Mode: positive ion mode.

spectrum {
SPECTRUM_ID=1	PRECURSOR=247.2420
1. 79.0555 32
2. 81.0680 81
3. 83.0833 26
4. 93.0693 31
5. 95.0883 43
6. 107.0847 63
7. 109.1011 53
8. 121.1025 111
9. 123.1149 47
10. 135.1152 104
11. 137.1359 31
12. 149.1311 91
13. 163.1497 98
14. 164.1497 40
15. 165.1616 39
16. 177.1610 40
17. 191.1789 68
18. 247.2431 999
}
Ion formula C18H31+; adduct and structure open. A better scan would help confirm this. tR 331 s.

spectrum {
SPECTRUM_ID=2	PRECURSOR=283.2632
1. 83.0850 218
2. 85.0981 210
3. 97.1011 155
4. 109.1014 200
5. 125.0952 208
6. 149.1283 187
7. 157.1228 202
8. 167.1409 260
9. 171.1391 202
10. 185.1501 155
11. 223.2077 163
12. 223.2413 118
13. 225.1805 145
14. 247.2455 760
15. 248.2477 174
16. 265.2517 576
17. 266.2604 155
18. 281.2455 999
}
Ion formula C18H35O2+; adduct and structure open. tR 324 s.

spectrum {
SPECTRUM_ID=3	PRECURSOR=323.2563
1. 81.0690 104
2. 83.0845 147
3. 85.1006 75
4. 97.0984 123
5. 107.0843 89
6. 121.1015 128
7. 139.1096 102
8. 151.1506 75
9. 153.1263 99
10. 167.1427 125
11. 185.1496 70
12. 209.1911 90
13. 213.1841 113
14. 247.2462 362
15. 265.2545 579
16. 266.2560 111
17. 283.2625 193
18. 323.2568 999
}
Ion formula probably C18H36NaO3+. tR 330 s.

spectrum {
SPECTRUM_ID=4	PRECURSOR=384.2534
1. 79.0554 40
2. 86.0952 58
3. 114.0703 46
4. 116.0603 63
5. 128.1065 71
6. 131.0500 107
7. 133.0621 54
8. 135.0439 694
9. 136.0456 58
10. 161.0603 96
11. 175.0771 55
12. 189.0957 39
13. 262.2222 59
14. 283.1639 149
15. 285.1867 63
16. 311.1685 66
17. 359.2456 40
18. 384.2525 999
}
Likely guineensine, CC(C)CNC(=O)C=CC=CCCCCCCC=Cc1ccc2c(c1)OCO2 or a close isomer (C24H33NO3, [M+H]+). Likely class: Benzodioxoles. Confidence 0.88. tR 353 s.
Peak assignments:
  m/z 384.2525 precursor
  m/z 161.0603 C10H9O2+
  m/z 135.0439 C8H7O2+
  m/z 128.1065 C7H14NO+
  m/z 86.0952 C5H12N+
Ranked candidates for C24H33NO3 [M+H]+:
  guineensine, CC(C)CNC(=O)C=CC=CCCCCCCC=Cc1ccc2c(c1)OCO2: 26%
  CCC(C)NC(=O)C=CC=CCCCCCCC=Cc1ccc2c(c1)OCO2: 7%
  CC(C)CCNC(=O)C=CC=CCCCCCC=Cc1ccc2c(c1)OCO2: 3%
  other: 64%

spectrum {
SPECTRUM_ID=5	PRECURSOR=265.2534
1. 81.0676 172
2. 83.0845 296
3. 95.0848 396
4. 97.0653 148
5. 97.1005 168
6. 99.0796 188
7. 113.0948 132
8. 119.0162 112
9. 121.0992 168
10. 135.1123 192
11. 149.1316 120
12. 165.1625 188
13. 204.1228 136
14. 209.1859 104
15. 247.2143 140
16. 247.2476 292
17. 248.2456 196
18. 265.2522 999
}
Ion formula C18H33O+; adduct and structure open. tR 327 s.

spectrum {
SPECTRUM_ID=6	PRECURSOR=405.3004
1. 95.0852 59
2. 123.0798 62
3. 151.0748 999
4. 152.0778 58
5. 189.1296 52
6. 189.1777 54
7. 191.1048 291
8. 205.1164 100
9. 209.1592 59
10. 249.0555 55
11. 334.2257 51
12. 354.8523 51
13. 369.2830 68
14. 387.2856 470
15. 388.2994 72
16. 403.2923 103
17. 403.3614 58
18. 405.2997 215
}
Ion formula C25H41O4+; adduct and structure open. A better scan would help confirm this. Confidence 0.95. tR 359 s.
Peak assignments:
  m/z 405.2997 precursor
  m/z 151.0748 C9H11O2+
  m/z 123.0798 C8H11O+
  m/z 95.0852 C7H11+
Ranked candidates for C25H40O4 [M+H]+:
  11'-Carboxy-gamma-chromanol, Cc1c(O)cc2c(c1C)OC(C)(CCCC(C)CCCC(C)CCC(=O)O)CC2: 13%
  methyl 2,4-dimethoxy-6-pentadec-8-enylbenzoate, CCCCCCC=CCCCCCCCc1cc(OC)cc(OC)c1C(=O)OC: 5%
  other: 82%

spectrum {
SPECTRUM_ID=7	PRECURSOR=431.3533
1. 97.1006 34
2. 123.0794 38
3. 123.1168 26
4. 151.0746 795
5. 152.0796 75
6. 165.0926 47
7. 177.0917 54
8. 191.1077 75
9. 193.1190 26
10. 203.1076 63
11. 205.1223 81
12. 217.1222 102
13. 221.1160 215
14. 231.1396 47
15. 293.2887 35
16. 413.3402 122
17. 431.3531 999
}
C28H47O3+; most likely C28H46O3 as [M+H]+. No structure assigned. Likely class: Prenol lipids. Confidence 0.85. tR 351 s.
Peak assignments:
  m/z 431.3531 precursor
  m/z 413.3402 C28H45O2+ (loss of H2O)
  m/z 221.1160 C13H17O3+
  m/z 217.1222 C14H17O2+
  m/z 205.1223 C13H17O2+
  m/z 177.0917 C11H13O2+
  m/z 151.0746 C9H11O2+
  m/z 123.0794 C8H11O+
  m/z 97.1006 C7H13+
Ranked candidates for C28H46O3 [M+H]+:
  Cc1c(O)cc2c(c1C)OC(C)(C(=O)CCC(C)CCCC(C)CCCC(C)C)CC2 (in silico): 8%
  Cc1c(O)cc2c(c1C)OC(C)(CCCC(C)CCCC(C)CCCC(C)C)CC2=O: 4%
  other: 88%

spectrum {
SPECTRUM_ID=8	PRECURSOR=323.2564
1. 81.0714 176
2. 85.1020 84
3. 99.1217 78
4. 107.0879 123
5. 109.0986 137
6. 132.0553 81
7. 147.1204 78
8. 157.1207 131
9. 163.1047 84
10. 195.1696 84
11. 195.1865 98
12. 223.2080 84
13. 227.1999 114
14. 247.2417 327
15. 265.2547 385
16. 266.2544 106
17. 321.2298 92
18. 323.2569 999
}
Ion formula probably C20H35O3+. tR 327 s.

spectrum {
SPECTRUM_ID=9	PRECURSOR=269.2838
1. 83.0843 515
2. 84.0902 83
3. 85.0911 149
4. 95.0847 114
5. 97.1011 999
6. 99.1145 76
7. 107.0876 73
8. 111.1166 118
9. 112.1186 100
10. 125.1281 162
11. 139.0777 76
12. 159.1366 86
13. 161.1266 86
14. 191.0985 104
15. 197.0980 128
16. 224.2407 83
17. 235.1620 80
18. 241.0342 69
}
A weak lead: FOH 18:1, C18H36O, [M+H]+. Confidence 0.57. tR 347 s.
Peak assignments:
  m/z 111.1166 C8H15+
  m/z 97.1011 C7H13+
  m/z 95.0847 C7H11+
  m/z 83.0843 C6H11+

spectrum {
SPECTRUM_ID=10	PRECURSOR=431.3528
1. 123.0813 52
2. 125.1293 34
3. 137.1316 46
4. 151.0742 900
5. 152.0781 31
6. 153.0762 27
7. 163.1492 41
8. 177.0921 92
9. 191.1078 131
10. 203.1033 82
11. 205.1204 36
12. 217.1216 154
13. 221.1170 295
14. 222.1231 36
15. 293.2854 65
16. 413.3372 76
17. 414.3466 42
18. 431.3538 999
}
Ion formula probably C28H47O3+. A better scan would help confirm this. Confidence 0.83. tR 353 s.
Peak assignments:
  m/z 431.3538 precursor
  m/z 221.1170 C13H17O3+
  m/z 217.1216 C14H17O2+
  m/z 151.0742 C9H11O2+
  m/z 137.1316 C10H17+

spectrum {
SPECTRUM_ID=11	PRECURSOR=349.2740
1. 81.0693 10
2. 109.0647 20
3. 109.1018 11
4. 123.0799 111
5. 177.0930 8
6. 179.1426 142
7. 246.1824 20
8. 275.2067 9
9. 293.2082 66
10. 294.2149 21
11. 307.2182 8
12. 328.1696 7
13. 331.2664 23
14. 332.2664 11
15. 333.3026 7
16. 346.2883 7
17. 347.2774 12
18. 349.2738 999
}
Ion formula probably C22H37O3+. A better scan would help confirm this. Confidence 0.78. tR 333 s.
Peak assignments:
  m/z 349.2738 precursor
  m/z 179.1426 C12H19O+
  m/z 123.0799 C8H11O+
  m/z 109.1018 C8H13+
  m/z 109.0647 C7H9O+
  m/z 81.0693 C6H9+

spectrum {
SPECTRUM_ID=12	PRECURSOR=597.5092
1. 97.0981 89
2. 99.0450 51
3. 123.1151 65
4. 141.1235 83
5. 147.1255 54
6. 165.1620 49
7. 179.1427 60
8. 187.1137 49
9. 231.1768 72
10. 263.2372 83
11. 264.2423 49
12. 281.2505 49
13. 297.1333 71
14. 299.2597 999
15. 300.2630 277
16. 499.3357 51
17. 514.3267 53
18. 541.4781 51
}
Ion formula probably C36H69O6+. A better scan would help confirm this. tR 344 s.

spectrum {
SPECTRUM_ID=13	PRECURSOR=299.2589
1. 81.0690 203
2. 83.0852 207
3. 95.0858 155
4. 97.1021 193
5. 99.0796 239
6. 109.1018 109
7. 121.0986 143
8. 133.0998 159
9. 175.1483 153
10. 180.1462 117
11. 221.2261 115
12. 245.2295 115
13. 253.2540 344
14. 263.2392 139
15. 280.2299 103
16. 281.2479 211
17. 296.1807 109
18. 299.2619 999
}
Mass differences fit H2O to 281.2479, CH2O2 to 253.2540. By mass alone: 109.1018 C8H13+, 95.0858 C7H11+, 83.0852 C6H11+, 81.0690 C6H9+. tR 335 s.

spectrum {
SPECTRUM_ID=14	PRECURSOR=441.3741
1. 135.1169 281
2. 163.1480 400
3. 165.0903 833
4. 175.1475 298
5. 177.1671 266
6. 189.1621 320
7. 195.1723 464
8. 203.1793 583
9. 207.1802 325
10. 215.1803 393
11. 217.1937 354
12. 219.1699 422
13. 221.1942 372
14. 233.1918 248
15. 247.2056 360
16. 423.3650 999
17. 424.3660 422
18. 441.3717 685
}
Ion formula C30H49O2+; adduct and structure open. tR 339 s.

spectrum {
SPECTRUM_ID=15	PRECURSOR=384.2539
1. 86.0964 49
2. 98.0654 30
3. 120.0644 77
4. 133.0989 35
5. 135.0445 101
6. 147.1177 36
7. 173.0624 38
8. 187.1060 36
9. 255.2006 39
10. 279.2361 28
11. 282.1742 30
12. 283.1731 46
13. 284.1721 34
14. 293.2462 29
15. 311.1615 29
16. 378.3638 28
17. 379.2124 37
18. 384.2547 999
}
[M+H]+ of C24H33NO3; a weak lead is guineensine, CC(C)CNC(=O)C=CC=CCCCCCCC=Cc1ccc2c(c1)OCO2 or something close to it. tR 354 s.

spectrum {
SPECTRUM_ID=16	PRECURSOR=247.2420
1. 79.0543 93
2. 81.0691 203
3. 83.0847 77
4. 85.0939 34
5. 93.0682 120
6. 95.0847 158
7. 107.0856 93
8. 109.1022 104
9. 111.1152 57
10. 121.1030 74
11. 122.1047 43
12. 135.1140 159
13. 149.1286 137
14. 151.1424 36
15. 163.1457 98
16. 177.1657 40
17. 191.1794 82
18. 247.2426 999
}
Ion formula C18H31+; adduct and structure open. A better scan would help confirm this. tR 331 s.

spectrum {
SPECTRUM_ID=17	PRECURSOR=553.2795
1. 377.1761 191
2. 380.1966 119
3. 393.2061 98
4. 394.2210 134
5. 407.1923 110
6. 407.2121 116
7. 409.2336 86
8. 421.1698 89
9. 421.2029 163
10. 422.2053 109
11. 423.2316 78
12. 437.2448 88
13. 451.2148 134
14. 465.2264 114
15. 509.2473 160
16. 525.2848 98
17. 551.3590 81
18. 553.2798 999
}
Mass differences fit CO to 525.2848. tR 324 s.

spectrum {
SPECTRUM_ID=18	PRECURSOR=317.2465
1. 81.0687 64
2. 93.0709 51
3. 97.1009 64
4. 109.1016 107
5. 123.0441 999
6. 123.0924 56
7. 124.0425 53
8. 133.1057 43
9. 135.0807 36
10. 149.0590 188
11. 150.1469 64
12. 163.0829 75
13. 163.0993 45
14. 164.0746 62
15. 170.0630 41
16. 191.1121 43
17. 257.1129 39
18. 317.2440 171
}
C21H33O2+; most likely C21H32O2 as [M+H]+. No structure assigned. Confidence 0.88. tR 362 s.
Peak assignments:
  m/z 317.2440 precursor
  m/z 149.0590 C9H9O2+
  m/z 123.0441 C7H7O2+
  m/z 109.1016 C8H13+
  m/z 97.1009 C7H13+
  m/z 81.0687 C6H9+
Ranked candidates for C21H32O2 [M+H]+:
  urushiol III, CCCC=CCC=CCCCCCCCc1cccc(O)c1O: 6%
  5-pentadeca-9,12-dienylbenzene-1,3-diol, CCC=CCC=CCCCCCCCCc1cc(O)cc(O)c1: 5%
  other: 89%

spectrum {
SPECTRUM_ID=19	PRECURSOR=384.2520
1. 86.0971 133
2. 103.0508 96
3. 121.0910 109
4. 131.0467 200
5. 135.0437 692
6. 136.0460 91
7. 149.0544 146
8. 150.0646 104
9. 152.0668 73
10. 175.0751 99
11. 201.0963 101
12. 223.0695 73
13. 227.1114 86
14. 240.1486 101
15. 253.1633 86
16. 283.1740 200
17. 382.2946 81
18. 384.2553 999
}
By mass alone: 86.0971 C5H12N+. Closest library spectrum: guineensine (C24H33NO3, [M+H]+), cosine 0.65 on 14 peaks; too weak to name it. tR 353 s.

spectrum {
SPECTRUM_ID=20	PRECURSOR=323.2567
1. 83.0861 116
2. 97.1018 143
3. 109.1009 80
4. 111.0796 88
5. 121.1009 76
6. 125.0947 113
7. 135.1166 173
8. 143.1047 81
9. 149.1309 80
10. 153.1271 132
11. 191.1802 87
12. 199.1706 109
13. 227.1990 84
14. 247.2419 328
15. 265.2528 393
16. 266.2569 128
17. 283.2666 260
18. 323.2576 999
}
By mass alone: 135.1166 C10H15+, 121.1009 C9H13+, 109.1009 C8H13+, 97.1018 C7H13+, 83.0861 C6H11+. tR 329 s.

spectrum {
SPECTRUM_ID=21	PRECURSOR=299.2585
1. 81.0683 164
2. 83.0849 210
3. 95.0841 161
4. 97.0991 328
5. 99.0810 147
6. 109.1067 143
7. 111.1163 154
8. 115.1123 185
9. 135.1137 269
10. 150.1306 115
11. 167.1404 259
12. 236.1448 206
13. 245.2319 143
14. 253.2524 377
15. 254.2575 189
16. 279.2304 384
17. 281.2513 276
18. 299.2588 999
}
Ion formula C18H35O3+; adduct and structure open. tR 336 s.

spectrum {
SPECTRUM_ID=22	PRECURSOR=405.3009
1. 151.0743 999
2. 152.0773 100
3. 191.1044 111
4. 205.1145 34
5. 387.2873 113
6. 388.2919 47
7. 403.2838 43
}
Ion formula C25H41O4+; adduct and structure open. A better scan would help confirm this. Confidence 0.92. tR 358 s.
Peak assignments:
  m/z 387.2873 C25H39O3+ (loss of H2O)
  m/z 151.0743 C9H11O2+
Ranked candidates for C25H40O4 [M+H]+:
  11'-Carboxy-gamma-chromanol, Cc1c(O)cc2c(c1C)OC(C)(CCCC(C)CCCC(C)CCC(=O)O)CC2: 29%
  CCCCCCC(C)(C)c1cc(O)c2c(c1)OC(C)(CO)C1CCC(CO)CC21: 3%
  other: 68%

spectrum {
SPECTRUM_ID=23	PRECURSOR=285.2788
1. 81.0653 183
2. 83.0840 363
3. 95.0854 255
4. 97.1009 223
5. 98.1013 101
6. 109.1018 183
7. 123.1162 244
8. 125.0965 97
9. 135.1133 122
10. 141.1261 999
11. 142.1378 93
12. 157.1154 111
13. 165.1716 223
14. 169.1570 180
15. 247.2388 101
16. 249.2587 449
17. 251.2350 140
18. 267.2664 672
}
C18H37O2+; most likely C18H36O2 as [M+H]+. No structure assigned. Confidence 0.77. tR 360 s.
Peak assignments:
  m/z 267.2664 C18H35O+ (loss of H2O)
  m/z 251.2350 C17H31O+ (loss of CH6O)
  m/z 249.2587 C18H33+ (loss of 2 H2O)
  m/z 141.1261 C9H17O+
  m/z 125.0965 C8H13O+
  m/z 123.1162 C9H15+
  m/z 109.1018 C8H13+
  m/z 97.1009 C7H13+
  m/z 95.0854 C7H11+

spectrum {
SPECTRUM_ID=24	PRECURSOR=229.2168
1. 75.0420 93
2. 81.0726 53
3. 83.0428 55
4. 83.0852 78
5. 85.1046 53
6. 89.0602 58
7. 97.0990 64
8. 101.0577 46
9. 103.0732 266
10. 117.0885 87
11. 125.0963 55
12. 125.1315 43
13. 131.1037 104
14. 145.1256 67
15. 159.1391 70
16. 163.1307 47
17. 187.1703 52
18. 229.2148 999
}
C14H29O2+; most likely C14H28O2 as [M+H]+. No structure assigned. tR 365 s.

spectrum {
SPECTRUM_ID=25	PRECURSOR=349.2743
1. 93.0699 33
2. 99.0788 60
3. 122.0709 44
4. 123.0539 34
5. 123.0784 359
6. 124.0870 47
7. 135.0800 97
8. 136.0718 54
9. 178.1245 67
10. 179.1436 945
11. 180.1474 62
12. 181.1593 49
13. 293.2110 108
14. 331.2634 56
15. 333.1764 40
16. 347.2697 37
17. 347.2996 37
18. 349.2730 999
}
Ion formula probably C22H37O3+. A better scan would help confirm this. Confidence 0.79. tR 331 s.
Peak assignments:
  m/z 349.2730 precursor
  m/z 331.2634 C22H35O2+ (loss of H2O)
  m/z 293.2110 C18H29O3+ (loss of C4H8)
  m/z 181.1593 C12H21O+
  m/z 179.1436 C12H19O+
  m/z 135.0800 C9H11O+

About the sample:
Organism or sample type: Homo sapiens
Instrument: maXis
Sample metadata: clinical group: liver cirrhosis; extract: methanol-water (1:1); method: reverse phase C18, ESI positive, maXis II; material: feces
Data set: twin study
